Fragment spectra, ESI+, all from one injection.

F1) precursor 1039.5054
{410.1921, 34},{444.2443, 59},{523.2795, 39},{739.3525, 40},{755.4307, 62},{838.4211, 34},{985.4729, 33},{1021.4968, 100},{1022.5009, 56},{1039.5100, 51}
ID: Neutral losses: H2O to 1021.4968, 3 H2O to 985.4729. It comes off at 3.8 min.

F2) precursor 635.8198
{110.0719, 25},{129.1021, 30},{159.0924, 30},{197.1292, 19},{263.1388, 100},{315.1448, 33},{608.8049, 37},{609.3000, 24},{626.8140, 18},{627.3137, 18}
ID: Small ions: 129.1021 C6H13N2O+. It comes off at 3.8 min.

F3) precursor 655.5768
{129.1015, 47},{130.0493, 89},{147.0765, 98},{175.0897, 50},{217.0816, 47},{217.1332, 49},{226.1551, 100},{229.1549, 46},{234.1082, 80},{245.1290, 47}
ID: Small ions: 147.0765 C5H11N2O3+, 130.0493 C5H8NO3+. It comes off at 3.9 min.

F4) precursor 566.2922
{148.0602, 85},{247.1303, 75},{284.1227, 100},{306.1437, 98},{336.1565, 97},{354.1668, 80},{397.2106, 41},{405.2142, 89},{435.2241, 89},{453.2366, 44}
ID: Not annotated. It comes off at 3.9 min.

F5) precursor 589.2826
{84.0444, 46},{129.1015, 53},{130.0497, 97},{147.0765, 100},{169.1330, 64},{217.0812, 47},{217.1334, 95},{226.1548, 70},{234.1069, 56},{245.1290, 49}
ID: Ion formula probably C24H41N6O11+. The call may need more than this one scan. Estimated probability 0.59. It comes off at 4.0 min.
Fragment ions: m/z 84.0444 C4H6NO+; m/z 129.1015 C6H13N2O+; m/z 130.0497 C5H8NO3+; m/z 147.0765 C5H11N2O3+; m/z 169.1330 C9H17N2O+; m/z 217.0812 C8H13N2O5+; m/z 217.1334 C13H17N2O+; m/z 226.1548 C11H20N3O2+; m/z 245.1290 C14H17N2O2+

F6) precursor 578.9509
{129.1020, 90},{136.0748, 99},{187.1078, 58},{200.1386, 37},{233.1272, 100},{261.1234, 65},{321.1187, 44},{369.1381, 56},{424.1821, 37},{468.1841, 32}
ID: Small ions: 129.1020 C6H13N2O+. It comes off at 4.1 min.

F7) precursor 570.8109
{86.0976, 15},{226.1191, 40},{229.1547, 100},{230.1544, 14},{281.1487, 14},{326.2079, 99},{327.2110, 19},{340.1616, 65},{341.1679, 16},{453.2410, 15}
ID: Unknown. It comes off at 4.2 min.

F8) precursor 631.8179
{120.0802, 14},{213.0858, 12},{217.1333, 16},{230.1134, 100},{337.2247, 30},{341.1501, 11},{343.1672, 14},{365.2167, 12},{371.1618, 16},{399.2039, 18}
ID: Small ions: 120.0802 C8H10N+. It comes off at 4.2 min.

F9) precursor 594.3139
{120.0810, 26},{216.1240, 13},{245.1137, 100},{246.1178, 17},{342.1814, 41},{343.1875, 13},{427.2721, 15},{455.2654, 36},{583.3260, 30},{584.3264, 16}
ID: Small ions: 120.0810 C8H10N+. Possible markers: 120.0810 (phenylalanine immonium). It comes off at 4.3 min.

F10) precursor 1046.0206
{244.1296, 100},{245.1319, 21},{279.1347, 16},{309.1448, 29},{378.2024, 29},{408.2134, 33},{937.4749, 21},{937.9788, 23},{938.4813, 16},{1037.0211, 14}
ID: Ion formula probably C67H133N2O5+. It comes off at 4.3 min.

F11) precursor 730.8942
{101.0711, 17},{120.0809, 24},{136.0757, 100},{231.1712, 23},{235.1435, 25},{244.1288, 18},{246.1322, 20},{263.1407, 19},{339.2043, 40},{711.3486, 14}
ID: Small ions: 136.0757 C8H10NO+, 120.0809 C8H10N+, 101.0711 C4H9N2O+. Possible markers: 136.0757 (tyrosine immonium), 120.0809 (phenylalanine immonium). It comes off at 4.3 min.

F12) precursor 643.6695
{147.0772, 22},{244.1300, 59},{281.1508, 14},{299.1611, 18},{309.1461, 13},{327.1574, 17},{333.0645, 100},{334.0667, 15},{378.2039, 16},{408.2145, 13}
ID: Not annotated. It comes off at 4.3 min.

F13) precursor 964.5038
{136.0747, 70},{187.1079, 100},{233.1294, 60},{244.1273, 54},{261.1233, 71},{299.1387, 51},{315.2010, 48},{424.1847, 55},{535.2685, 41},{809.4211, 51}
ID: Unknown. It comes off at 4.4 min.

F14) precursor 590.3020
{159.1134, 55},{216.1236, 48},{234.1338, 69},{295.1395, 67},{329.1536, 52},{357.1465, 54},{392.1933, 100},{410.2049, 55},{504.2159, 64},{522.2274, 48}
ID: Small ions: 159.1134 C7H15N2O2+. It comes off at 4.4 min.

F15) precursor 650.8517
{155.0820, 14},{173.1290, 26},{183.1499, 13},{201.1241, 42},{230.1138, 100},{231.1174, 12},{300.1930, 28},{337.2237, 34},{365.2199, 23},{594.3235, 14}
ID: Small ions: 173.1290 C8H17N2O2+, 155.0820 C7H11N2O2+. It comes off at 4.6 min.

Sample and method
Source given for the study: food metagenome
Acquired on: maXis
Sample metadata: material: yogurt; method: C18 reversed-phase UHPLC, maXis Impact, positive mode; extract: ethanol
Title: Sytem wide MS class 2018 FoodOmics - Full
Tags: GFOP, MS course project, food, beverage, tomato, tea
